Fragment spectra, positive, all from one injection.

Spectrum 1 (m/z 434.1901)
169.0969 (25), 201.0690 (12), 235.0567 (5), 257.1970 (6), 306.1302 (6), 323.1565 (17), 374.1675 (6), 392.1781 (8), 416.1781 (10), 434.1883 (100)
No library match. Tentative formulas, best first: C25H28N3O2S+ 0.84. If right, neutral C25H27N3O2S, [M+H]+. Under C25H28N3O2S+: fragments: 416.1781 C25H26N3OS+, 392.1781 C23H26N3OS+, 374.1675 C23H24N3S+, 323.1565 C20H23N2S+, 306.1302 C20H20NS+, 235.0567 C16H11S+, 169.0969 C8H13N2O2+. Neutral losses: H2O to 416.1781, C2H2O to 392.1781, C2H4O2 to 374.1675. Observed at 70 s.

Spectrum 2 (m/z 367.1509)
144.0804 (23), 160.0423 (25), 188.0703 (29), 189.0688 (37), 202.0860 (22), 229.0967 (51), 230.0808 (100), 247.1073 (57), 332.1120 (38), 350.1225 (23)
Likely 1-beta-D-Glucopyranosyl-L-tryptophan, NC(Cc1cn(C2OC(CO)C(O)C(O)C2O)c2ccccc12)C(=O)O or a close isomer (C17H22N2O7, [M+H]+). Observed at 81 s.
Fragment ions: 144.0804: C10H10N+; 188.0703: C11H10NO2+; 189.0688: C15H9+; 202.0860: C12H12NO2+; 229.0967: C13H13N2O2+; 230.0808: C13H12NO3+; 247.1073: C13H15N2O3+; 332.1120: C17H18NO6+ (H2O + NH3 lost); 350.1225: C17H20NO7+ (NH3 lost)
Structure candidates for C17H22N2O7 [M+H]+, most likely first: Tryptophan 2-C-mannoside, NC(Cc1c(C2OC(CO)C(O)C(O)C2O)[nH]c2ccccc12)C(=O)O 0.30; O=C(O)C1Cc2c([nH]c3ccccc23)C(C(O)C(O)C(O)C(O)CO)N1 0.12; 1-beta-D-Glucopyranosyl-L-tryptophan, NC(Cc1cn(C2OC(CO)C(O)C(O)C2O)c2ccccc12)C(=O)O 0.10; not listed 0.48

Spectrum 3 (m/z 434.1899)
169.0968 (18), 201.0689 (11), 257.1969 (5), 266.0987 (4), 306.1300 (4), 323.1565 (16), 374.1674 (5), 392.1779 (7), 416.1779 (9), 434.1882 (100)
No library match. Tentative formulas, best first: C25H28N3O2S+ 0.63; C19H29N3NaO7+ 0.19. If right, neutral C25H27N3O2S, [M+H]+. Under C25H28N3O2S+: fragments: 416.1779 C25H26N3OS+, 392.1779 C23H26N3OS+, 374.1674 C23H24N3S+, 323.1565 C20H23N2S+, 306.1300 C20H20NS+, 266.0987 C17H16NS+, 169.0968 C8H13N2O2+. Neutral losses: H2O to 416.1779, C2H2O to 392.1779, C2H4O2 to 374.1674. Observed at 58 s.

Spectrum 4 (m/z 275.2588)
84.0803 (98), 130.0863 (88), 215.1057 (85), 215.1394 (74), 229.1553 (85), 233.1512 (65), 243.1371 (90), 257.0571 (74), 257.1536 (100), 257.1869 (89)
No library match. No confident formula. Observed at 80 s.

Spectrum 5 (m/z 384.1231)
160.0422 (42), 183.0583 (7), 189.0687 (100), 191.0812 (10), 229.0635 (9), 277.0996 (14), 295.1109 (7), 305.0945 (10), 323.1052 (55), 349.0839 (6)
[M+H]+ of C16H21N3O6S; a weak lead is amoxicilloic acid, CC1(C)SC(C(NC(=O)C(N)c2ccc(O)cc2)C(=O)O)NC1C(=O)O or something close to it. Likely class: Carboxylic acids and derivatives. Observed at 78 s.
Fragment ions: 160.0422: C6H10NO2S+; 183.0583: C8H11N2OS+; 191.0812: C10H11N2O2+; 229.0635: C9H13N2O3S+; 277.0996: C14H17N2O2S+; 295.1109: C14H19N2O3S+ (C2H3NO3 lost); 305.0945: C15H17N2O3S+ (CH5NO3 lost); 323.1052: C15H19N2O4S+ (CH3NO2 lost); 349.0839: C16H17N2O5S+ (H2O + NH3 lost)
Structure candidates for C16H21N3O6S [M+H]+, most likely first: amoxicilloic acid, CC1(C)SC(C(NC(=O)C(N)c2ccc(O)cc2)C(=O)O)NC1C(=O)O 0.52; CC(C)(S)C(N=CC(NC(=O)C(N)c1ccc(O)cc1)C(=O)O)C(=O)O 0.05; not listed 0.43

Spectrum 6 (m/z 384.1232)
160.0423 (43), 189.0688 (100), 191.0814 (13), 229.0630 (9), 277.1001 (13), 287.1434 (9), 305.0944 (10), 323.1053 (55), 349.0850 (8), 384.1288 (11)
[M+H]+ of C16H21N3O6S; a weak lead is amoxicilloic acid, CC1(C)SC(C(NC(=O)C(N)c2ccc(O)cc2)C(=O)O)NC1C(=O)O or something close to it. Observed at 76 s.
Fragment ions: 160.0423: C6H10NO2S+; 191.0814: C10H11N2O2+; 229.0630: C9H13N2O3S+; 277.1001: C14H17N2O2S+; 305.0944: C15H17N2O3S+ (CH5NO3 lost); 323.1053: C15H19N2O4S+ (CH3NO2 lost); 349.0850: C16H17N2O5S+ (H2O + NH3 lost)
Structure candidates for C16H21N3O6S [M+H]+, most likely first: amoxicilloic acid, CC1(C)SC(C(NC(=O)C(N)c2ccc(O)cc2)C(=O)O)NC1C(=O)O 0.51; CC(C)(S)C(N=CC(NC(=O)C(N)c1ccc(O)cc1)C(=O)O)C(=O)O 0.05; not listed 0.44

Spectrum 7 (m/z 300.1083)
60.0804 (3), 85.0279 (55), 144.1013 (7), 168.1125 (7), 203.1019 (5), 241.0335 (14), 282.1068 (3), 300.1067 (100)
C13H18NO7+; most likely C13H17NO7 as [M+H]+. No structure assigned. Observed at 53 s.
Fragment ions: 60.0804: C3H10N+; 85.0279: C4H5O2+; 144.1013: C7H14NO2+; 241.0335: C10H9O7+ (C3H9N lost); 300.1067: C13H18NO7+ (precursor)
Structure candidates for C13H17NO7 [M+H]+, most likely first: C[N+](C)(C)CC(CC(=O)[O-])OC(=O)c1ccc(C(=O)O)o1 (in silico) 0.12; C[N+](C)(C)CC(CC(=O)[O-])OC(=O)c1cocc1C(=O)O (in silico) 0.06; not listed 0.82

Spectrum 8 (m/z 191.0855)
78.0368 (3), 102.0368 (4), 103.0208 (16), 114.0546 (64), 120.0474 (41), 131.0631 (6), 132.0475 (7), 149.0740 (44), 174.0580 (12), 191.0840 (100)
C7H15N2O2S+; most likely C7H14N2O2S as [M+H]+. No structure assigned. Observed at 61 s.
Fragment ions: 78.0368: C2H8NS+; 102.0368: C4H8NS+ (C3H7NO2 lost); 103.0208: C4H7OS+ (C3H8N2O lost); 114.0546: C5H8NO2+ (C2H7NS lost); 120.0474: C4H10NOS+ (C3H5NO lost); 131.0631: C5H11N2S+ (C2H4O2 lost); 132.0475: C5H10NOS+ (C2H5NO lost); 149.0740: C5H13N2OS+ (C2H2O lost); 174.0580: C7H12NO2S+ (NH3 lost); 191.0840: C7H15N2O2S+ (precursor)
Structure candidates for C7H14N2O2S [M+H]+, most likely first: S-[2-(3-aminopropanoylamino)ethyl] ethanethioate, CC(=O)SCCNC(=O)CCN 0.38; CC(=O)NCCC(=O)SCCN (in silico) 0.04; not listed 0.58

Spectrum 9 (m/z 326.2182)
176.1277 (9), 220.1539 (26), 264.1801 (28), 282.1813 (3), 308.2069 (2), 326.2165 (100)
Tentatively OCCOCCOCCN(CCOCCO)CCOCCO (C14H31NO7, [M+H]+). Likely class: Benzene and substituted derivatives. Observed at 63 s.
Fragment ions: 176.1277: C8H18NO3+; 220.1539: C10H22NO4+; 264.1801: C12H26NO5+ (C2H6O2 lost); 326.2165: C14H32NO7+ (precursor)
Structure candidates for C14H31NO7 [M+H]+, most likely first: OCCOCCOCCN(CCOCCO)CCOCCO 0.67; 2-[bis[2-[2-(2-hydroxyethoxy)ethoxy]ethyl]amino]ethanol, OCCOCCOCCN(CCO)CCOCCOCCO 0.09; not listed 0.24

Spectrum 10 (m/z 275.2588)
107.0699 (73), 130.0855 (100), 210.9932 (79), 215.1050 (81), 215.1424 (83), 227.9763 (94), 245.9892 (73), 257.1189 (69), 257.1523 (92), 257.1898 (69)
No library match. No confident formula. Fragments with one fitting formula: 107.0699 C4H11O3+. Observed at 70 s.

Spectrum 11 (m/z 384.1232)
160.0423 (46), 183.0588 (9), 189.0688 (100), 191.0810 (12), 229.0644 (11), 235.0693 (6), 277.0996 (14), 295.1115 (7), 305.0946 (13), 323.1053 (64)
[M+H]+ of C16H21N3O6S; a weak lead is amoxicilloic acid, CC1(C)SC(C(NC(=O)C(N)c2ccc(O)cc2)C(=O)O)NC1C(=O)O or something close to it. Likely class: Carboxylic acids and derivatives. Observed at 65 s.
Fragment ions: 160.0423: C6H10NO2S+; 183.0588: C8H11N2OS+; 191.0810: C10H11N2O2+; 277.0996: C14H17N2O2S+; 305.0946: C15H17N2O3S+ (CH5NO3 lost); 323.1053: C15H19N2O4S+ (CH3NO2 lost)
Structure candidates for C16H21N3O6S [M+H]+, most likely first: amoxicilloic acid, CC1(C)SC(C(NC(=O)C(N)c2ccc(O)cc2)C(=O)O)NC1C(=O)O 0.52; CC(C)(S)C(N=CC(NC(=O)C(N)c1ccc(O)cc1)C(=O)O)C(=O)O 0.05; not listed 0.43

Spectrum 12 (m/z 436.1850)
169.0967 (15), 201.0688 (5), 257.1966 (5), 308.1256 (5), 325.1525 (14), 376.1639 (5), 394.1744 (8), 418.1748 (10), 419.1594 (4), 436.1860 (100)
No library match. Tentative formulas, best first: C16H30N5O7S+ 0.13. Fragments with one fitting formula: 169.0967 C8H13N2O2+. Observed at 71 s.

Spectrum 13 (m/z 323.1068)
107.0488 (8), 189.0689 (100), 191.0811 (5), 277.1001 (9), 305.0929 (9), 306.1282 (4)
Ion formula probably C15H19N2O4S+. Observed at 71 s.
Fragment ions: 107.0488: C7H7O+; 189.0689: C7H13N2O2S+; 191.0811: C10H11N2O2+; 277.1001: C14H17N2O2S+ (CH2O2 lost)

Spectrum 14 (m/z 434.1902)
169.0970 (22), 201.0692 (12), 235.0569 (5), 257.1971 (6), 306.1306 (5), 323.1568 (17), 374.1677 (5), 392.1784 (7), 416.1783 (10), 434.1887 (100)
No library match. Tentative formulas, best first: C25H28N3O2S+ 0.64; C19H29N3NaO7+ 0.18. If right, neutral C25H27N3O2S, [M+H]+. Under C25H28N3O2S+: fragments: 416.1783 C25H26N3OS+, 392.1784 C23H26N3OS+, 374.1677 C23H24N3S+, 323.1568 C20H23N2S+, 306.1306 C20H20NS+, 235.0569 C16H11S+, 169.0970 C8H13N2O2+. Neutral losses: H2O to 416.1783, C2H2O to 392.1784, C2H4O2 to 374.1677. Observed at 72 s.

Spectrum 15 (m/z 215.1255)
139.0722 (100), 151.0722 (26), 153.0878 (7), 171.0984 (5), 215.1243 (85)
[M+H]+ of C7H14N6O2; a weak lead is 2-N,4-N-bis(methoxymethyl)-1,3,5-triazine-2,4,6-triamine, COCNc1nc(N)nc(NCOC)n1 or something close to it. Observed at 77 s.
Structure candidates for C7H14N6O2 [M+H]+, most likely first: 2-N,2-N-bis(methoxymethyl)-1,3,5-triazine-2,4,6-triamine, COCN(COC)c1nc(N)nc(N)n1 0.30; 2-N,4-N-bis(methoxymethyl)-1,3,5-triazine-2,4,6-triamine, COCNc1nc(N)nc(NCOC)n1 0.30; not listed 0.40

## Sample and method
Source given for the study: environmental samples
Instrument: LTQ Orbitrap Elite
Preparation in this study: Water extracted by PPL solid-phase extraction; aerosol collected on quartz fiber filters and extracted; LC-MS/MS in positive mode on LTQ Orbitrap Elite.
Sample metadata: latitude and longitude as deposited: 32.55 N, 117.08 W; method: LC-MS/MS positive mode, LTQ Orbitrap Elite; material: seawater or river water; extract: PPL solid-phase extraction; site: Tijuana River; setting: river water (Tijuana River)
Data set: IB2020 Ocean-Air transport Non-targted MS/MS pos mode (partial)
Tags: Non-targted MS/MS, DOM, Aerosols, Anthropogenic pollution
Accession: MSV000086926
